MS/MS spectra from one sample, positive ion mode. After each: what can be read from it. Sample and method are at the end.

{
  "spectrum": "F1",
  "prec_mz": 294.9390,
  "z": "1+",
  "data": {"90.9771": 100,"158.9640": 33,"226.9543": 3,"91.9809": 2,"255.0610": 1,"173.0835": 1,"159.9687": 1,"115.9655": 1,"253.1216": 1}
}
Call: Reads as inorganic or metal-containing ion. Confidence 0.80. RT = 449 s

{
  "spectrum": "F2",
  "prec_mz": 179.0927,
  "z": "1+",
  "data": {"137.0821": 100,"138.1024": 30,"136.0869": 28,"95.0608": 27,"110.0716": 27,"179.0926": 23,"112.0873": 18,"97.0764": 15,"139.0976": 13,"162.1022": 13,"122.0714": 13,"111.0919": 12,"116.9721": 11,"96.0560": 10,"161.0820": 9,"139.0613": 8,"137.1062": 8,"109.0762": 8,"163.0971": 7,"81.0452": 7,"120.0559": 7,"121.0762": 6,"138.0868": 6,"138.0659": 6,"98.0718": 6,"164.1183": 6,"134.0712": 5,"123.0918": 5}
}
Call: Likely formula C8H10N4O ([M+H]+, ion C8H11N4O+). Confidence 0.83. RT = 450 s.
Assigned peaks: 81.0452 = C4H5N2+ (loss of C4H6N2O); 95.0608 = C5H7N2+ (loss of C3H4N2O); 96.0560 = C4H6N3+ (loss of C4H5NO); 97.0764 = C5H9N2+ (loss of C3H2N2O); 98.0718 = C4H8N3+ (loss of C4H3NO); 109.0762 = C6H9N2+ (loss of C2H2N2O); 110.0716 = C5H8N3+ (loss of C3H3NO); 111.0919 = C6H11N2+ (loss of C2N2O); 112.0873 = C5H10N3+ (loss of C3HNO); 120.0559 = C6H6N3+ (loss of C2H5NO); 121.0762 = C7H9N2+ (loss of CH2N2O); 122.0714 = C6H8N3+ (loss of C2H3NO); 134.0712 = C7H8N3+ (loss of CH3NO); 136.0869 = C7H10N3+ (loss of HNCO); 137.0821 = C6H9N4+ (loss of C2H2O); 138.0659 = C6H8N3O+ (loss of C2H3N); 139.0613 = C5H7N4O+ (loss of C3H4); 161.0820 = C8H9N4+ (loss of H2O); 179.0926 = C8H11N4O+ precursor

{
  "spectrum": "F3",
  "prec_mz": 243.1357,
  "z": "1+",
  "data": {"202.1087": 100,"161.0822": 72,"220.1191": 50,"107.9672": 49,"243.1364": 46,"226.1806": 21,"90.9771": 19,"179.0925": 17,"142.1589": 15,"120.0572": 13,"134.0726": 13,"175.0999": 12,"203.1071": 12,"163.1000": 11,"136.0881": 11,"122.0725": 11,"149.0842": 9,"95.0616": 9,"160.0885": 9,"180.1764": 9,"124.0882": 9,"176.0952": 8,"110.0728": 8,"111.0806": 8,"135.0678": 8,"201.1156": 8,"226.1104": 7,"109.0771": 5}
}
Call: The ion is C12H15N6+. Another ion of the same compound would help confirm this. RT = 451 s

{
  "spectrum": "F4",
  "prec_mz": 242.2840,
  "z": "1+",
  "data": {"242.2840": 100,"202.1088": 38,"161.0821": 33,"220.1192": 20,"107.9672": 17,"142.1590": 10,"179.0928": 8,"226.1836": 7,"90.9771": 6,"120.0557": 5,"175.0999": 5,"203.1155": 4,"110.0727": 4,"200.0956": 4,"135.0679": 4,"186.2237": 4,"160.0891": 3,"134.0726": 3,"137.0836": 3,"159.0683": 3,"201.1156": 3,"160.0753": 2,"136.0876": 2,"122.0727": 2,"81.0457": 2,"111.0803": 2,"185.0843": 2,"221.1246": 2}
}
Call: Best ion formula, uncertain: C16H36N+. RT = 452 s

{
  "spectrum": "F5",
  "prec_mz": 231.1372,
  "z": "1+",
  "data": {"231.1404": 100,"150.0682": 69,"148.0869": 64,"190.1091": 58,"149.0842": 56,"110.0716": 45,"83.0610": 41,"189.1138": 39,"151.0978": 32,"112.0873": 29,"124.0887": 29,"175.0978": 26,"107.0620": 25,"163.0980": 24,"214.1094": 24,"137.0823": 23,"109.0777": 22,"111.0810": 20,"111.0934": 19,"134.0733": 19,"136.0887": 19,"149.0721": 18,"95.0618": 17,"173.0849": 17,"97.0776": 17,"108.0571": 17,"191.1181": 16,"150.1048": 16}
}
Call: Small ions: 163.0980 C8H11N4+, 151.0978 C7H11N4+, 148.0869 C8H10N3+, 137.0823 C6H9N4+, 112.0873 C5H10N3+, 111.0810 C7H11O+, 110.0716 C5H8N3+, 83.0610 C4H7N2+. Commonly read as 110.0716 (histidine immonium), though other structures fit. RT = 454 s

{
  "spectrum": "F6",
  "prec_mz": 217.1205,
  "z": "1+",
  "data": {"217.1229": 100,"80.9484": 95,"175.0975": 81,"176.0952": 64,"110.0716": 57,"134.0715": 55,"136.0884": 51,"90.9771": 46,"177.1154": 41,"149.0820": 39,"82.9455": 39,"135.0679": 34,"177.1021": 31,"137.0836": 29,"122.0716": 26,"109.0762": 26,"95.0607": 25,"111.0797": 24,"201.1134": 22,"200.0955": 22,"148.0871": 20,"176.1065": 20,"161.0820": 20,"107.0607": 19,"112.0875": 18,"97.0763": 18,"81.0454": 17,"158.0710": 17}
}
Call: Small ions: 158.0710 C9H8N3+, 148.0871 C8H10N3+, 134.0715 C7H8N3+, 122.0716 C6H8N3+, 110.0716 C5H8N3+, 109.0762 C6H9N2+, 97.0763 C5H9N2+, 95.0607 C5H7N2+, 81.0454 C4H5N2+. Commonly read as 110.0716 (histidine immonium), though other structures fit. RT = 458 s

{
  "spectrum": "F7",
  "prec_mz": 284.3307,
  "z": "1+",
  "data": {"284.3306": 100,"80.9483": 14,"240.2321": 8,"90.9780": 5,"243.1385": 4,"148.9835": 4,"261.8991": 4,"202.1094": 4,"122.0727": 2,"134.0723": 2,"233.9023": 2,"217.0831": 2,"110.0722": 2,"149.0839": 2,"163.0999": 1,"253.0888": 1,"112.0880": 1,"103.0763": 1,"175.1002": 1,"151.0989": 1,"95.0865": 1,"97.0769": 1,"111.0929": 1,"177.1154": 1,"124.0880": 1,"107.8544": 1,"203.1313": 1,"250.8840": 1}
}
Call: Best ion formula, uncertain: C19H42N+. This scan alone may not settle the call. RT = 458 s

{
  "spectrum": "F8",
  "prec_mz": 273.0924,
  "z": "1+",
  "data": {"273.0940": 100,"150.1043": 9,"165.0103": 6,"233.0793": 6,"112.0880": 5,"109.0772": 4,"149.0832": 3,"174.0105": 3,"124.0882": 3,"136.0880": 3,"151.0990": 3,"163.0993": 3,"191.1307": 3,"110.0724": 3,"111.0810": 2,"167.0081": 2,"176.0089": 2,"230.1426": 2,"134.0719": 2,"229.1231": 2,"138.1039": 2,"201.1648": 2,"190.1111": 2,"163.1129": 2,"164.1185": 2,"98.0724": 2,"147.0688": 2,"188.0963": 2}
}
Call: Small ions: 111.0810 C7H11O+. RT = 461 s

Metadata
Sample origin: Homo sapiens
Acquired on: Q Exactive
Preparation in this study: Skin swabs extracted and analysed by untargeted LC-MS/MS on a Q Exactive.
Material: skin swab
Dataset: MS Person Group 2
Keywords: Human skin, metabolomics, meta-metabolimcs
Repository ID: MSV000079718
